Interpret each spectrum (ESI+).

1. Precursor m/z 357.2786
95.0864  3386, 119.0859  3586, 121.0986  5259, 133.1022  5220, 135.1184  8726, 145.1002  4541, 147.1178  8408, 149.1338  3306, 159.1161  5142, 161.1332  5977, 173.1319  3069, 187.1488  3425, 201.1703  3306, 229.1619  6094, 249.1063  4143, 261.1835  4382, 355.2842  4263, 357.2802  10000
Fragments: 261.1835 C17H25O2+, 159.1161 C12H15+, 145.1002 C11H13+, 119.0859 C9H11+. Composition C24H37O2+; not identified further. Retention time: 10.4 min.

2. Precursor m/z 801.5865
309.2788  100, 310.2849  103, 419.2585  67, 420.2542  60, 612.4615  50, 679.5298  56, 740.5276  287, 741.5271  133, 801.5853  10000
Tentative composition C46H82NaO9+. Another ion of the same compound would help confirm this. Retention time: 10.4 min.

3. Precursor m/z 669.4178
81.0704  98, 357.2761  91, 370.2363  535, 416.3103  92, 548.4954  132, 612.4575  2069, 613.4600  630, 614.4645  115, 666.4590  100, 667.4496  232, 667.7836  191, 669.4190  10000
Composition C34H62NaO11+; not identified further. Another ion of the same compound would help confirm this. Retention time: 10.4 min.

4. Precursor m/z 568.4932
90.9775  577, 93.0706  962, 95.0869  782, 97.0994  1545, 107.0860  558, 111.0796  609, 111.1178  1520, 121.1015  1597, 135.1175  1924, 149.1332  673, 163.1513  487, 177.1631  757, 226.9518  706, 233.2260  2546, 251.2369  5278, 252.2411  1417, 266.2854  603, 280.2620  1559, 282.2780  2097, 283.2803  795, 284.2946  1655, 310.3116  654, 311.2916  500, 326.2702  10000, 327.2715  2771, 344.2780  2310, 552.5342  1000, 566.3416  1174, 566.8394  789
Tentative composition C34H66NO5+. Another ion of the same compound would help confirm this. Retention time: 10.4 min.

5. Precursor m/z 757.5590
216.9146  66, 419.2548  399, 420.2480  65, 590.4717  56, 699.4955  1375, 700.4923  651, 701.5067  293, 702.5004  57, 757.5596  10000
Tentative composition C44H78NaO8+. Another ion of the same compound would help confirm this. Retention time: 10.5 min.

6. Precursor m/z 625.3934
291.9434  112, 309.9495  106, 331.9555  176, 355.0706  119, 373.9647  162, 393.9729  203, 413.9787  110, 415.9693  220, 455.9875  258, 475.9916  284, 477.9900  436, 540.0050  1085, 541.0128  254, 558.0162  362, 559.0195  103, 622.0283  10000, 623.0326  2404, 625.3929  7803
Tentative composition C32H58NaO10+. Another ion of the same compound would help confirm this. Some main peaks are unassigned, so the spectrum may be mixed. Retention time: 10.9 min.

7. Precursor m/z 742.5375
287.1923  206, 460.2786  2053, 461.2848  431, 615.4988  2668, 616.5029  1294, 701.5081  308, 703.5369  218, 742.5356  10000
Tentative composition C39H78NNaO8P+. A better scan would help confirm this. Retention time: 11.0 min.

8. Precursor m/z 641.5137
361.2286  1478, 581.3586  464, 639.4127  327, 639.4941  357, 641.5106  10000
Tentative composition C41H69O5+. A better scan would help confirm this. Retention time: 11.0 min.

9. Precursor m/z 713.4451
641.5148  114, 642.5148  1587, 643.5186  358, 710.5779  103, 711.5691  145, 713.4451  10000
Tentative composition C36H66NaO12+. Another ion of the same compound would help confirm this. Retention time: 11.1 min.

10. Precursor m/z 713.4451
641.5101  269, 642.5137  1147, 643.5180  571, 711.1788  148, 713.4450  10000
Composition C36H66NaO12+; not identified further. Another ion of the same compound would help confirm this. Retention time: 11.2 min.

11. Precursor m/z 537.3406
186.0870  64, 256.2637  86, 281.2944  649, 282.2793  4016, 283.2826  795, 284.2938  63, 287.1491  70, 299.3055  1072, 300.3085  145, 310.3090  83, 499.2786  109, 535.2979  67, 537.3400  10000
Tentative composition C28H50NaO8+. Another ion of the same compound would help confirm this. Retention time: 11.4 min.

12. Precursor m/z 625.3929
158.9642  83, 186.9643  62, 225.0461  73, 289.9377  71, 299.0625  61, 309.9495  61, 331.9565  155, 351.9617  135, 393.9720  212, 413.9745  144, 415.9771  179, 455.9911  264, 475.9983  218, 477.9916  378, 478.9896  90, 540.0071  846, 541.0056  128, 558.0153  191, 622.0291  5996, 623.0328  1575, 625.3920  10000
Tentative composition C32H58NaO10+. Another ion of the same compound would help confirm this. Retention time: 11.5 min.

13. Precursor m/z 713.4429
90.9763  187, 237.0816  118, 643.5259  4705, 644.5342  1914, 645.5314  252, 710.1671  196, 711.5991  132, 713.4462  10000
Tentative composition C36H66NaO12+. Another ion of the same compound would help confirm this. Retention time: 11.5 min.

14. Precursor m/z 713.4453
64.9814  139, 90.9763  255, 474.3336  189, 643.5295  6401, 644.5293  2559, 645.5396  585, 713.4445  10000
Tentative composition C36H66NaO12+. Another ion of the same compound would help confirm this. Retention time: 11.5 min.

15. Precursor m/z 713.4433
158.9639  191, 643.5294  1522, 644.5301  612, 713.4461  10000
Tentative composition C36H66NaO12+. Another ion of the same compound would help confirm this. Retention time: 11.8 min.

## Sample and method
Species: Homo sapiens
Mass spectrometer: maXis
Preparation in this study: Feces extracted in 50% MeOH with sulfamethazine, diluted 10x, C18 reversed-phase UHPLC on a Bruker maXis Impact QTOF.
Sample: treatment: with buffer; material: feces; clinical group: HIV infection with opioid and methamphetamine addiction; method: C18 RP-UHPLC, Bruker maXis Impact; extract: 50% methanol
Dataset: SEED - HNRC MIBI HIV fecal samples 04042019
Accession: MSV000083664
